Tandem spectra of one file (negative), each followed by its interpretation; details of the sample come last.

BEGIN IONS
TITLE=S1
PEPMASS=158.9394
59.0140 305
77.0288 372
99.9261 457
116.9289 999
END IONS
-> Likely inorganic or metal-containing ion. A better scan would help confirm this. tR 583 s. CE 77.

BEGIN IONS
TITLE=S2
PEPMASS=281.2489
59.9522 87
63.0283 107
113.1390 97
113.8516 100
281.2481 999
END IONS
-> Ion formula C18H33O2-; adduct and structure open. tR 583 s. CE 77.

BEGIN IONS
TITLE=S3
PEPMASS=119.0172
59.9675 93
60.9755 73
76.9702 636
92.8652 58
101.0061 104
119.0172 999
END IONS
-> Tentative composition C4H7O2S-. Class: Sulfonyls. tR 583 s. CE 77.
Assigned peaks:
119.0172 C4H7O2S- precursor
101.0061 C4H5OS- (H2O lost)
76.9702 CHO2S- (C3H6 lost)
60.9755 CHOS- (C3H6O lost)

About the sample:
Source: Escherichia coli
Instrument: Thermo Orbitrap Exploris 240
Strain: clinical isolate
Time: 4 h
Material: bacterial cell pellet
Dose: 4x MIC
Title: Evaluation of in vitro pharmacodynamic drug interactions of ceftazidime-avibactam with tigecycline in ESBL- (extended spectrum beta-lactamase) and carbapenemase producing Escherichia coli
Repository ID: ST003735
